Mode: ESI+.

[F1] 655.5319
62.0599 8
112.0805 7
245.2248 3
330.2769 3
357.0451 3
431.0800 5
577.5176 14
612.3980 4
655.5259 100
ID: The ion is C40H72NaO5+. This ion alone may not settle the call. RT 6.9 min.

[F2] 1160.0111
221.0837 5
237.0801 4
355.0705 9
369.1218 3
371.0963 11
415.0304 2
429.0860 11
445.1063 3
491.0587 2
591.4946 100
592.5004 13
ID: The ion is C70H136NaO10+. This ion alone may not settle the call. Some main peaks are unassigned, so the spectrum may be mixed. RT 7.0 min.

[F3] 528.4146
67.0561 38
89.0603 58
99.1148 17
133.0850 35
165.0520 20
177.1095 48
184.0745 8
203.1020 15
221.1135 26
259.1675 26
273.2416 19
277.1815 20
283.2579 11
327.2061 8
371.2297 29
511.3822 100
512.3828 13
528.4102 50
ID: [M+NH4]+ of C26H54O9; probably CCCCCCCCCCOCCOCCOCCOCCOCCOCCOCCOCCO or a near isomer. RT 7.0 min.
Possible structures for C26H54O9 [M+NH4]+ (probability): CCCCCCCCCCOCCOCCOCCOCCOCCOCCOCCOCCO (0.72) | other (0.28)
Peaks: 89.0603 = C4H9O2+ | 133.0850 = C6H13O3+ | 259.1675 = C17H23O2+ | 273.2416 = C16H33O3+ | 371.2297 = C16H35O9+ | 511.3822 = C26H55O9+ | 528.4102 = C26H58NO9+ (precursor)

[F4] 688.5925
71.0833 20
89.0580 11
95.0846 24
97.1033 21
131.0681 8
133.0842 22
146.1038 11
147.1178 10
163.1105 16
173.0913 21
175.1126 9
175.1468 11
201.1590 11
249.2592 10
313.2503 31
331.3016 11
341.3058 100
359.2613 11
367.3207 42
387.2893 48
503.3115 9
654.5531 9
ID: Ion C43H78NO5+, likely [M+NH4]+ of C43H74O5; structure open. Likely class: Glycerolipids. RT 7.0 min.
Peaks: 95.0846 = C7H11+ | 163.1105 = C11H15O+ | 175.1126 = C12H15O+ | 175.1468 = C13H19+ | 313.2503 = C22H33O+ | 341.3058 = C21H41O3+ | 359.2613 = C26H33N+• | 367.3207 = C23H43O3+ | 387.2893 = C25H39O3+

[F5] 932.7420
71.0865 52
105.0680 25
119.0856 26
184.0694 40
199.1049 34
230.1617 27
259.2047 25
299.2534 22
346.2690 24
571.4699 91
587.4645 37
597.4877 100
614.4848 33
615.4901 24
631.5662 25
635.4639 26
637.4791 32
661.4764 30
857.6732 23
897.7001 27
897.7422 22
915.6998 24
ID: Losses from the precursor: H2O + NH3 to 897.7001. Low-mass fragments fit 119.0856 C9H11+, 71.0865 C5H11+. RT 7.1 min.

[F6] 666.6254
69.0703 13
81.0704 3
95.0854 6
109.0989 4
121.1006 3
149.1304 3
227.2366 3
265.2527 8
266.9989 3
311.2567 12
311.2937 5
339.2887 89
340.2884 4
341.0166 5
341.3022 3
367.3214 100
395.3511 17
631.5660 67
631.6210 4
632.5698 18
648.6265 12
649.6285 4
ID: Low-mass fragments fit 95.0854 C7H11+, 69.0703 C5H9+. RT 7.1 min.

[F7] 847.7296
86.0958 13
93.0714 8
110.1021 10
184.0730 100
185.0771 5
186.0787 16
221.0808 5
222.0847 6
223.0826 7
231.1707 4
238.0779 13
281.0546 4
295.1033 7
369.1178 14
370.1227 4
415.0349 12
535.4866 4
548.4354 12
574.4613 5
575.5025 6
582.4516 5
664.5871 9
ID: A weak lead: PC O-40:1, C48H96NO7P, [M+NH4]+. RT 7.2 min.
Peaks: 86.0958 = C5H12N+ | 184.0730 = C5H15NO4P+ | 221.0808 = C12H13O4+ | 223.0826 = C7H16N2O4P+ | 231.1707 = C11H23N2O3+ | 295.1033 = C10H20N2O6P+ | 574.4613 = C32H65NO5P+ | 582.4516 = C30H65NO7P+

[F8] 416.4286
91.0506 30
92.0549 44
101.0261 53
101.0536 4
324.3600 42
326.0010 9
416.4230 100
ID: The ion is C29H54N+. This scan alone may not settle the call. RT 7.3 min.

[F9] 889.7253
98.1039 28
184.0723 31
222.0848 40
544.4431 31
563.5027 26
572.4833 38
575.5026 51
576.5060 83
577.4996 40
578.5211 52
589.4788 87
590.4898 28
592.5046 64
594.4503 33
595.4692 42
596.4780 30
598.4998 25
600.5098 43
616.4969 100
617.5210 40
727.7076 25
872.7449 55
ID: Not annotated. RT 7.3 min.

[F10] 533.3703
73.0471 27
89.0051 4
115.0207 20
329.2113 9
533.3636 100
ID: The ion is C26H54NaO9+. This ion alone may not settle the call. RT 7.4 min.

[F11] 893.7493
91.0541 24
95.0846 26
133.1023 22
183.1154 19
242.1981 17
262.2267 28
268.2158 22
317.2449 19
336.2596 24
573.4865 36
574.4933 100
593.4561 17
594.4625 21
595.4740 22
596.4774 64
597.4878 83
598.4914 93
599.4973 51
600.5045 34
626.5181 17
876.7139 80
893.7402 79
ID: Ion formula probably C57H98NO6+. RT 7.6 min.

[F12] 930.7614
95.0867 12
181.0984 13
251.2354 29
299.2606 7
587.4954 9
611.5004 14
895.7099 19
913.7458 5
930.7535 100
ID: Ion formula probably C60H100NO6+. RT 7.6 min.
Peaks: 251.2354 = C17H31O+ | 299.2606 = C21H33N+• | 611.5004 = C40H67O4+ | 913.7458 = C60H99NO5+• | 930.7535 = C60H100NO6+ (precursor)

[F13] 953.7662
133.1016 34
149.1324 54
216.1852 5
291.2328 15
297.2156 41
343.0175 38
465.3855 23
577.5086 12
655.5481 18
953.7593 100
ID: Ion formula probably C61H102NaO6+. RT 7.8 min.
Peaks: 133.1016 = C10H13+ | 149.1324 = C11H17+ | 291.2328 = C19H31O2+ | 655.5481 = C46H71O2+ | 953.7593 = C61H102NaO6+ (precursor)

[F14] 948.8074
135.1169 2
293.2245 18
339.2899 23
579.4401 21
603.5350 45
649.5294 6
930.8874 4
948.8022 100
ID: Ion C61H106NO6+, likely [M+NH4]+ of C61H102O6; structure open. Likely class: Glycerolipids. RT 7.9 min.
Peaks: 135.1169 = C10H15+ | 293.2245 = C22H29+ | 339.2899 = C21H39O3+ | 579.4401 = C38H59O4+ | 603.5350 = C39H71O4+ | 649.5294 = C39H71NO6+• | 948.8022 = C61H106NO6+ (precursor)

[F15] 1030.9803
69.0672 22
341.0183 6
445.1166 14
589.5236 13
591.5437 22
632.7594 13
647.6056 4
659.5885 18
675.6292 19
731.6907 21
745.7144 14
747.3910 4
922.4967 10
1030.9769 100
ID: Ion formula probably C66H128NO6+. RT 8.5 min.

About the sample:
Mass spectrometer: 6560 Q-TOF LC/MS
Study design: Untargeted LC-HRMS lipidomics platform applied to zebrafish liver tissue.
Run type: pooled QC
Project: Lipidomics of zebrafish liver tissues
